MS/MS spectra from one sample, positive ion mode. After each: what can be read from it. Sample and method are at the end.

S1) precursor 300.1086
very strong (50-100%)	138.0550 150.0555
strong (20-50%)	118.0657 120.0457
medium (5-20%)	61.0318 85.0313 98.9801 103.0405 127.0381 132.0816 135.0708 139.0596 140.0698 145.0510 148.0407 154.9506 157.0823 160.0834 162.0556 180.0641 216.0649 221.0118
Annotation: [M+H]+ of C13H17NO7; probably N-(4-carboxyphenyl)hexopyranosylamine, O=C(O)c1ccc(NC2OC(CO)C(O)C(O)C2O)cc1 or a near isomer. Retention time: 48 s.
Peaks:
- 216.0649 C12H10NO3+ (CH8O4 lost)
- 180.0641 C9H10NO3+
- 162.0556 C9H8NO2+
- 150.0555 C8H8NO2+
- 148.0407 C8H6NO2+
- 140.0698 C7H10NO2+
- 138.0550 C7H8NO2+
- 132.0816 C9H10N+
- 127.0381 C6H7O3+
- 120.0457 C7H6NO+
- 118.0657 C8H8N+
Ranked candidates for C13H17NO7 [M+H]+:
- 40% N-(4-carboxyphenyl)hexopyranosylamine, O=C(O)c1ccc(NC2OC(CO)C(O)C(O)C2O)cc1
- 24% O=C(O)c1cccc(NC2OC(CO)C(O)C(O)C2O)c1
- 36% none of these

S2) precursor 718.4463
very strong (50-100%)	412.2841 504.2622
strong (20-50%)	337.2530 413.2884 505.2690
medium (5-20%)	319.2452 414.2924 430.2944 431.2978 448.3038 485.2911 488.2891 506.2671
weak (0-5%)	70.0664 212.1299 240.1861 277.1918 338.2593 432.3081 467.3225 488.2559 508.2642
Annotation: Candidate ion formulas, none certain: C47H60NO5+ (95% of fragment height). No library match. Retention time: 286 s.

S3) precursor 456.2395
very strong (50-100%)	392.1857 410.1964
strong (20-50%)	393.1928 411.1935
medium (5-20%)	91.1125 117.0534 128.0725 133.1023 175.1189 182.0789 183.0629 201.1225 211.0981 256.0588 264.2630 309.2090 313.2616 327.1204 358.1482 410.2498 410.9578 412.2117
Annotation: Losses from the precursor: C2H6O to 410.1964. No formula scored well. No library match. Retention time: 395 s.

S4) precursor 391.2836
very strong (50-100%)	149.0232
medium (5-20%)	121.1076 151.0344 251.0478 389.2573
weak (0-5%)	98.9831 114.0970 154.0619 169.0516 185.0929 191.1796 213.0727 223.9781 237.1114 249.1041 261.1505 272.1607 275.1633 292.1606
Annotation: Ion C24H39O4+, likely [M+H]+ of C24H38O4; structure open. Likely class: Benzene and substituted derivatives. Retention time: 623 s.
Peaks:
- 149.0232 C8H5O3+
Ranked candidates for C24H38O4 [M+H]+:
- 6% Dioctyl Phthalate, CCCCCCCCOC(=O)c1ccccc1C(=O)OCCCCCCCC
- 4% Di-n-2-propylpentylphthalate, CCCC(CCC)COC(=O)c1ccccc1C(=O)OCC(CCC)CCC
- 3% 2-hexadecoxycarbonylbenzoic acid, CCCCCCCCCCCCCCCCOC(=O)c1ccccc1C(=O)O
- 87% none of these

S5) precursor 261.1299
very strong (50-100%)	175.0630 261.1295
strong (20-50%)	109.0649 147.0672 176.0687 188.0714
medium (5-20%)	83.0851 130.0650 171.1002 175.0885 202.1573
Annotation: No formula scored well. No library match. Retention time: 658 s.

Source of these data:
Acquired on: impact
Time: 72 h
Setting: static 24-well plate, 37 C
Run type: medium control
Medium: SCFM3 artificial sputum medium
Title: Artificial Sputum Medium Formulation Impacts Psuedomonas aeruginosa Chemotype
